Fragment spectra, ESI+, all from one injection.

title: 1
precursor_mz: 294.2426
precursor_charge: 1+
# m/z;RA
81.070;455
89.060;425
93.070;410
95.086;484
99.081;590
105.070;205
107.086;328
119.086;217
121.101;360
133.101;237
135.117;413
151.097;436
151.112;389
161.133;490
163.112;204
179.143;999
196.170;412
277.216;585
Tentatively the lipid FA 18:3;O amide (C18H31NO2, [M+H]+). Estimated probability 0.50. RT = 10.0 min.
Peak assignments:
- 81.070: C6H9+
- 93.070: C7H9+
- 95.086: C7H11+
- 99.081: C6H11O+
- 105.070: C8H9+
- 107.086: C8H11+
- 119.086: C9H11+
- 121.101: C9H13+
- 133.101: C10H13+
- 135.117: C10H15+
- 151.112: C10H15O+
- 161.133: C12H17+
- 163.112: C11H15O+
- 179.143: C12H19O+
- 196.170: C12H22NO+ (loss of C6H10O)

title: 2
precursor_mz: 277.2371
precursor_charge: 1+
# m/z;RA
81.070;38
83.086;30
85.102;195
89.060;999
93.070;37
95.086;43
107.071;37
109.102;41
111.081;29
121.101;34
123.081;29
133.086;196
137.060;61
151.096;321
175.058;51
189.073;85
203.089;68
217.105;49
Likely 2-[2-(2-nonoxyethoxy)ethoxy]ethanol, CCCCCCCCCOCCOCCOCCO (C15H32O4, [M+H]+). Class: Organooxygen compounds. Estimated probability 0.70. RT = 10.0 min.
Structure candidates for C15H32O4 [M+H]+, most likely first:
- 2-[2-(2-nonoxyethoxy)ethoxy]ethanol, CCCCCCCCCOCCOCCOCCO, p=0.70
- 2-[2-[2-(2-methyloctoxy)ethoxy]ethoxy]ethanol, CCCCCCC(C)COCCOCCOCCO, p=0.03
- not listed, p=0.27
Peak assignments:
- 85.102: C6H13+ (*CCCCCC)
- 95.086: C7H11+
- 109.102: C8H13+
- 151.096: C6H15O4+ (*OCCOCCOCCO)

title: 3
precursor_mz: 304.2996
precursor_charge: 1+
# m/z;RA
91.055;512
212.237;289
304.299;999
Benzododecinium, CCCCCCCCCCCC[N+](C)(C)Cc1ccccc1 or a close isomer (C21H38N, [M]+). Estimated probability 0.97. RT = 10.0 min.
Structure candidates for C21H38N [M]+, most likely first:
- Benzododecinium, CCCCCCCCCCCC[N+](C)(C)Cc1ccccc1, p=0.97
- not listed, p=0.03
Peak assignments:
- 91.055: C7H7+
- 212.237: C14H30N+ (loss of C7H8)
- 304.299: precursor

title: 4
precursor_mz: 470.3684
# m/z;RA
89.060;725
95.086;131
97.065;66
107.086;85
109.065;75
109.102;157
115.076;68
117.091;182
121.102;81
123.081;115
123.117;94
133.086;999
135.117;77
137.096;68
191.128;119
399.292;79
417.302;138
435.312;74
[M+NH4]+ of C23H48O8; best candidate, uncertain: CCCCCCCCCOCCOCCOCCOCCOCCOCCOCCO. Class: Organooxygen compounds. This scan alone may not settle the call. Estimated probability 0.55. RT = 10.0 min.
Structure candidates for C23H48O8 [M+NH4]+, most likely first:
- CCCCCCCCCOCCOCCOCCOCCOCCOCCOCCO, p=0.55
- not listed, p=0.45
Peak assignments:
- 89.060: C4H9O2+
- 95.086: C7H11+
- 97.065: C6H9O+
- 107.086: C8H11+
- 109.065: C7H9O+
- 109.102: C8H13+
- 115.076: C6H11O2+
- 117.091: C6H13O2+
- 121.102: C9H13+
- 123.081: C8H11O+
- 123.117: C9H15+
- 133.086: C6H13O3+
- 135.117: C10H15+
- 137.096: C9H13O+
- 191.128: C9H19O4+

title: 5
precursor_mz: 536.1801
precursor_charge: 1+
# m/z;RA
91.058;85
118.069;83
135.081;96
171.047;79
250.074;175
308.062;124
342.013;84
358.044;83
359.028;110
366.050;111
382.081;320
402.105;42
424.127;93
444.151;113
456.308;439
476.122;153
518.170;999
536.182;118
Precursor loses H2O to 518.170. Small ions: 135.081 C9H11O+. No confident formula. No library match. RT = 10.0 min

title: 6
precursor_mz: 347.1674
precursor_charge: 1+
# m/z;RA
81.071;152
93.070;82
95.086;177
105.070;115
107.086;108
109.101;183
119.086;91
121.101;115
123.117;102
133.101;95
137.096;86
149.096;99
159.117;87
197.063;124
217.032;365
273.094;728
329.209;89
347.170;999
Small ions: 159.117 C12H15+, 149.096 C10H13O+, 137.096 C9H13O+, 133.101 C10H13+, 123.117 C9H15+, 121.101 C9H13+, 119.086 C9H11+, 109.101 C8H13+, 107.086 C8H11+, 105.070 C8H9+, 95.086 C7H11+, 93.070 C7H9+, 81.071 C6H9+. Formula candidates: C20H27O3S+ 0.35; C14H28NaO8+ 0.13. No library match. RT = 10.0 min

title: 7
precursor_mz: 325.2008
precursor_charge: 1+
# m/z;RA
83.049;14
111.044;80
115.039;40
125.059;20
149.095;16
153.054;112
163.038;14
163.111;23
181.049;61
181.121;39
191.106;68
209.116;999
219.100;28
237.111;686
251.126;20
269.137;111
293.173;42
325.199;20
Ion formula C18H29O5+; adduct and structure open. This scan alone may not settle the call. RT = 10.1 min

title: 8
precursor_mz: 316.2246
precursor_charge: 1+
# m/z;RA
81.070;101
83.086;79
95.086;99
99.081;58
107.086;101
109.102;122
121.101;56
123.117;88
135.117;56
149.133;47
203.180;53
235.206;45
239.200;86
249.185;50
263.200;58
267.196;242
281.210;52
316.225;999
Tentative composition C18H31NNaO2+. This ion alone may not settle the call. Estimated probability 0.72. RT = 10.1 min.
Peak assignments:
- 81.070: C6H9+
- 83.086: C6H11+
- 95.086: C7H11+
- 99.081: C6H11O+
- 107.086: C8H11+
- 109.102: C8H13+
- 121.101: C9H13+
- 123.117: C9H15+
- 135.117: C10H15+
- 149.133: C11H17+
- 203.180: C15H23+
- 235.206: C16H27O+ (loss of C2H4NNaO)
- 239.200: C15H27O2+ (loss of C3H4NNa)
- 249.185: C16H25O2+ (loss of C2H6NNa)
- 316.225: precursor

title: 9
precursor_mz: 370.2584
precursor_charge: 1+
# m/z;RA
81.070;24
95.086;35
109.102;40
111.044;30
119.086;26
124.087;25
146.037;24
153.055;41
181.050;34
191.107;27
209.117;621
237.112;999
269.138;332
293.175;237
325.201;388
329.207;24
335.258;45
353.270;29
Tentative composition C20H36NO5+. Estimated probability 0.58. RT = 10.1 min.
Peak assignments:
- 109.102: C8H13+
- 153.055: C8H9O3+
- 209.117: C12H17O3+
- 269.138: C14H21O5+
- 293.175: C17H25O4+ (loss of C3H11NO)
- 325.201: C18H29O5+ (loss of C2H7N)

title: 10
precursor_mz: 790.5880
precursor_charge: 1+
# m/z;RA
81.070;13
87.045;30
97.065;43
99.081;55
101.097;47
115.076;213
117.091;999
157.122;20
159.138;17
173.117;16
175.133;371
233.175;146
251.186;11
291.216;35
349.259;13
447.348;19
Likely CC(O)COC(C)COC(C)COC(C)COC(C)COC(C)COC(C)COC(C)COC(C)COC(C)COC(C)COC(C)COC(C)CO (C39H80O14, [M+NH4]+). Estimated probability 0.76. RT = 10.1 min.
Structure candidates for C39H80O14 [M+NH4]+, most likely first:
- CC(O)COC(C)COC(C)COC(C)COC(C)COC(C)COC(C)COC(C)COC(C)COC(C)COC(C)COC(C)COC(C)CO, p=0.76
- not listed, p=0.24
Peak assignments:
- 97.065: C6H9O+
- 99.081: C6H11O+
- 101.097: C6H13O+
- 115.076: C6H11O2+
- 117.091: C6H13O2+
- 175.133: C9H19O3+
- 233.175: C12H25O4+

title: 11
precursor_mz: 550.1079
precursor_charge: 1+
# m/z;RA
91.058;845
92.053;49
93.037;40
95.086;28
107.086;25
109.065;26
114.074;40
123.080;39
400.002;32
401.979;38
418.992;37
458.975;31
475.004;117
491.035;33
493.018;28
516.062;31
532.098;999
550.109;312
Precursor loses H2O to 532.098. Formula candidates: C17H28NO17S+ 0.39. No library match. RT = 10.1 min

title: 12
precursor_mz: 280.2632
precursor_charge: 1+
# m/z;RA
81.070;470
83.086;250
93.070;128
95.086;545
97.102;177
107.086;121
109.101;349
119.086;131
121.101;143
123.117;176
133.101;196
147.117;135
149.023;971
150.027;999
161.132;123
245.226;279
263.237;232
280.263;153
Ion formula C18H34NO+; adduct and structure open. Estimated probability 0.97. RT = 10.1 min.
Peak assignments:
- 81.070: C6H9+
- 83.086: C6H11+
- 93.070: C7H9+
- 95.086: C7H11+
- 97.102: C7H13+
- 107.086: C8H11+
- 109.101: C8H13+
- 119.086: C9H11+
- 121.101: C9H13+
- 123.117: C9H15+
- 133.101: C10H13+
- 147.117: C11H15+
- 245.226: C18H29+ (loss of H2O + NH3)
- 263.237: C18H31O+ (loss of NH3)
- 280.263: precursor

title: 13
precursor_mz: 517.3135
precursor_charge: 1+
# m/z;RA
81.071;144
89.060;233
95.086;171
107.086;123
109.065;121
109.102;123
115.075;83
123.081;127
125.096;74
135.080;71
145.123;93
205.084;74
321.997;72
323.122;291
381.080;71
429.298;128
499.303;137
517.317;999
C23H50O10P+; most likely C23H49O10P as [M+H]+. No structure assigned. This scan alone may not settle the call. Estimated probability 0.75. RT = 10.1 min.
Structure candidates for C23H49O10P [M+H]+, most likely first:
- CCCCOCCOCCOP(=O)(OCCOCCOCCC)OCCOCCOCCCC (in silico), p=0.12
- not listed, p=0.88
Peak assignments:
- 81.071: C6H9+
- 89.060: C4H9O2+
- 95.086: C7H11+
- 107.086: C8H11+
- 109.065: C7H9O+
- 109.102: C8H13+
- 115.075: C6H11O2+
- 123.081: C8H11O+
- 125.096: C8H13O+
- 135.080: C9H11O+
- 145.123: C8H17O2+
- 429.298: C20H46O7P+ (loss of C3H4O3)
- 499.303: C23H48O9P+ (loss of H2O)
- 517.317: precursor

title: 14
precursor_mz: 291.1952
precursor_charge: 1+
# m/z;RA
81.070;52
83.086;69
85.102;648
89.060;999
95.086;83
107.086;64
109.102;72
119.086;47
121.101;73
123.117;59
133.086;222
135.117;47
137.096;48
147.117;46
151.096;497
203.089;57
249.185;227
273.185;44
C18H27O3+; most likely C18H26O3 as [M+H]+. No structure assigned. Estimated probability 0.90. RT = 10.1 min.
Peak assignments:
- 81.070: C6H9+
- 83.086: C6H11+
- 85.102: C6H13+
- 95.086: C7H11+
- 107.086: C8H11+
- 109.102: C8H13+
- 119.086: C9H11+
- 121.101: C9H13+
- 123.117: C9H15+
- 135.117: C10H15+
- 137.096: C9H13O+
- 147.117: C11H15+
- 249.185: C16H25O2+ (loss of C2H2O)
- 273.185: C18H25O2+ (loss of H2O)

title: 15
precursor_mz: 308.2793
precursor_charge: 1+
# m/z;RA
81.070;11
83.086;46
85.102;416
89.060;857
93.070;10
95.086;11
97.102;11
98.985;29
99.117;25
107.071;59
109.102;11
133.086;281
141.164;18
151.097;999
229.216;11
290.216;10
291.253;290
Tentatively 2-[2-(2-decoxyethoxy)ethoxy]ethanol, CCCCCCCCCCOCCOCCOCCO or a related isomer (C16H34O4, [M+NH4]+). Estimated probability 0.56. RT = 10.2 min.
Structure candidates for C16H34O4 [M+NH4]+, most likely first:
- 2-[2-(2-decoxyethoxy)ethoxy]ethanol, CCCCCCCCCCOCCOCCOCCO, p=0.56
- 2-[2-[2-(8-methylnonoxy)ethoxy]ethoxy]ethanol, CC(C)CCCCCCCOCCOCCOCCO, p=0.11
- not listed, p=0.33
Peak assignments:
- 83.086: C6H11+
- 85.102: C6H13+
- 107.071: C4H11O3+
- 151.097: C6H15O4+
- 291.253: C16H35O4+ (loss of NH3)

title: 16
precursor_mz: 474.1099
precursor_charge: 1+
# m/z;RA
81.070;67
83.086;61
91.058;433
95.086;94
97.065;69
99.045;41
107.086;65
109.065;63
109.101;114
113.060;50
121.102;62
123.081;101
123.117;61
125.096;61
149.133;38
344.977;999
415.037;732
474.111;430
Precursor loses C3H9N to 415.037. Small ions: 125.096 C8H13O+, 123.117 C9H15+, 123.081 C8H11O+, 121.102 C9H13+, 109.101 C8H13+, 109.065 C7H9O+, 107.086 C8H11+, 97.065 C6H9O+, 95.086 C7H11+, 83.086 C6H11+, 81.070 C6H9+. No confident formula. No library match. RT = 10.2 min

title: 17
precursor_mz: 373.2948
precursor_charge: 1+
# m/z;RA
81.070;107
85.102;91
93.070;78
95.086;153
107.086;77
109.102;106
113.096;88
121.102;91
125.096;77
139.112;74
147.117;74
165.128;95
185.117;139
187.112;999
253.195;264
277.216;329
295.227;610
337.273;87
Tentative composition C21H41O5+. This ion alone may not settle the call. Estimated probability 0.79. RT = 10.2 min.
Peak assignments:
- 81.070: C6H9+
- 85.102: C6H13+
- 93.070: C7H9+
- 95.086: C7H11+
- 107.086: C8H11+
- 109.102: C8H13+
- 113.096: C7H13O+
- 121.102: C9H13+
- 125.096: C8H13O+
- 139.112: C9H15O+
- 147.117: C11H15+
- 165.128: C11H17O+
- 185.117: C10H17O3+
- 187.112: C13H15O+
- 277.216: C18H29O2+ (loss of C3H12O3)
- 295.227: C18H31O3+ (loss of C3H10O2)
- 337.273: C21H37O3+ (loss of 2 H2O)

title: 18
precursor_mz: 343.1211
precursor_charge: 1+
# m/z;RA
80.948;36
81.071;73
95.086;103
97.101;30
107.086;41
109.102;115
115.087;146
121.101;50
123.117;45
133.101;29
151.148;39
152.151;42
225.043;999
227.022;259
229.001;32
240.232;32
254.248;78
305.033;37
Likely siloxane background ion. Estimated probability 0.95. RT = 10.2 min

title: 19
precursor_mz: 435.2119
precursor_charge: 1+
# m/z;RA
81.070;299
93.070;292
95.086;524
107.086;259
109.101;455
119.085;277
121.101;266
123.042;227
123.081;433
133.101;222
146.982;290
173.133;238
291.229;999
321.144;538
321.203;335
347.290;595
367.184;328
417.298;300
C18H37NaO8P+; most likely C18H37O8P as [M+Na]+. No structure assigned. Class: Organic phosphoric acids and derivatives. This scan alone may not settle the call. Estimated probability 0.87. RT = 10.2 min.
Structure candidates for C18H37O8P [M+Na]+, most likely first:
- bis(2-butoxyethyl) 2-(4-oxobutoxy)ethyl phosphate, CCCCOCCOP(=O)(OCCOCCCC)OCCOCCCC=O, p=0.09
- CCCCOCCOP(=O)(OCCOCCCC)OCCOC(=O)CCC (in silico), p=0.07
- not listed, p=0.84
Peak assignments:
- 81.070: C6H9+
- 93.070: C7H9+
- 95.086: C7H11+
- 107.086: C8H11+
- 109.101: C8H13+
- 119.085: C9H11+
- 121.101: C9H13+
- 123.042: C5H8NaO2+
- 123.081: C8H11O+
- 133.101: C10H13+
- 146.982: C2H5NaO4P+
- 173.133: C13H17+
- 291.229: C17H32NaO2+
- 321.144: C12H27NaO6P+

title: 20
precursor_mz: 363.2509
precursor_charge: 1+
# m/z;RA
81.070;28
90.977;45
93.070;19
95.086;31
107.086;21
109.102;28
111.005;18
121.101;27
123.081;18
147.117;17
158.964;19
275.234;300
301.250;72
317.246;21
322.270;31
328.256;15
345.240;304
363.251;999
C20H36NaO4+; most likely C20H36O4 as [M+Na]+. No structure assigned. This ion alone may not settle the call. Estimated probability 0.72. RT = 10.2 min.
Peak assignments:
- 81.070: C6H9+
- 93.070: C7H9+
- 95.086: C7H11+
- 107.086: C8H11+
- 109.102: C8H13+
- 111.005: C3H4NaO3+
- 121.101: C9H13+
- 123.081: C8H11O+
- 147.117: C11H15+
- 275.234: C17H32NaO+ (loss of C3H4O3)
- 301.250: C19H34NaO+ (loss of CH2O3)
- 317.246: C19H34NaO2+ (loss of CH2O2)
- 345.240: C20H34NaO3+ (loss of H2O)
- 363.251: precursor

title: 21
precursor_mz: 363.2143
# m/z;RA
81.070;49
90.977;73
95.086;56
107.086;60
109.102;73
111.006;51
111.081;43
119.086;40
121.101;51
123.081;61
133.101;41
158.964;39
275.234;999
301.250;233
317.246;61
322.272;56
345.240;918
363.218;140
Small ions: 123.081 C8H11O+, 121.101 C9H13+, 109.102 C8H13+, 107.086 C8H11+, 95.086 C7H11+. No confident formula. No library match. RT = 10.2 min

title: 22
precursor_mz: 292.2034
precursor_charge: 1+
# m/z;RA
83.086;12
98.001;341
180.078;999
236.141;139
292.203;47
C14H31NO3P+; most likely C14H30NO3P as [M+H]+. No structure assigned. Estimated probability 0.88. RT = 10.2 min.
Structure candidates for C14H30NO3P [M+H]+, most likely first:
- N-[bis[(2-methylpropan-2-yl)oxy]phosphoryl]cyclohexanamine, CC(C)(C)OP(=O)(NC1CCCCC1)OC(C)(C)C, p=0.10
- N-dibutoxyphosphorylcyclohexanamine, CCCCOP(=O)(NC1CCCCC1)OCCCC, p=0.07
- not listed, p=0.83
Peak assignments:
- 180.078: C6H15NO3P+
- 236.141: C10H23NO3P+ (loss of C4H8)
- 292.203: precursor

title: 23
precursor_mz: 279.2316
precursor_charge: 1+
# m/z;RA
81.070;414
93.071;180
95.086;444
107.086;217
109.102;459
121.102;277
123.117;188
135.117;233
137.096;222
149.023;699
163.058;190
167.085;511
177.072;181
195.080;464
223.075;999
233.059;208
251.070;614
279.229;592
Ion formula C18H31O2+; adduct and structure open. This scan alone may not settle the call. RT = 10.2 min

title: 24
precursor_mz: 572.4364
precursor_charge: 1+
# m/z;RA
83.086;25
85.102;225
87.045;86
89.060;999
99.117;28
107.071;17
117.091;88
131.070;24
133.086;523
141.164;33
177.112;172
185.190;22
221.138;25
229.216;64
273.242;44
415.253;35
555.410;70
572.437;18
Tentatively CCCCCCCCCCOCCOCCOCCOCCOCCOCCOCCOCCOCCO or a related isomer (C28H58O10, [M+NH4]+). Estimated probability 0.52. RT = 10.3 min.
Structure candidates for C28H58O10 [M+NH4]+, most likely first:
- CCCCCCCCCCOCCOCCOCCOCCOCCOCCOCCOCCOCCO, p=0.52
- CC(C)CCCCCCCOCCOCCOCCOCCOCCOCCOCCOCCOCCO, p=0.04
- not listed, p=0.44
Peak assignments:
- 85.102: C6H13+
- 87.045: C4H7O2+
- 89.060: C4H9O2+
- 117.091: C6H13O2+
- 133.086: C6H13O3+
- 177.112: C8H17O4+
- 229.216: C14H29O2+
- 273.242: C16H33O3+
- 555.410: C28H59O10+ (loss of NH3)
- 572.437: precursor

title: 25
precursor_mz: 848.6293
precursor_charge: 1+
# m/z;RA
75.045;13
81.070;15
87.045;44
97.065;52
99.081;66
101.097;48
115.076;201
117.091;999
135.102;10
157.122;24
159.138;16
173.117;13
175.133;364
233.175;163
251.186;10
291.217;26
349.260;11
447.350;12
Likely CC(O)COC(C)COC(C)COC(C)COC(C)COC(C)COC(C)COC(C)COC(C)COC(C)COC(C)COC(C)COC(C)COC(C)CO (C42H86O15, [M+NH4]+). Estimated probability 0.78. RT = 10.3 min.
Structure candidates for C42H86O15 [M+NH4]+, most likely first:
- CC(O)COC(C)COC(C)COC(C)COC(C)COC(C)COC(C)COC(C)COC(C)COC(C)COC(C)COC(C)COC(C)COC(C)CO, p=0.78
- not listed, p=0.22
Peak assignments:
- 87.045: C4H7O2+
- 97.065: C6H9O+
- 99.081: C6H11O+
- 101.097: C6H13O+
- 115.076: C6H11O2+
- 117.091: C6H13O2+
- 175.133: C9H19O3+
- 233.175: C12H25O4+

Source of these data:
Source given for the study: environmental samples
MS platform: Q Exactive
Study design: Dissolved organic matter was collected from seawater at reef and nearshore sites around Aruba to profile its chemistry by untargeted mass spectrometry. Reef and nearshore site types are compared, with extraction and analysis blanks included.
Method: C18 reverse phase, Q Exactive
Extract: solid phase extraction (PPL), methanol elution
Setting: reef
Depth (m): 10
Material: seawater dissolved organic matter
Project: DOM samples from Aruba 2019
Tags: dissolved organic matter
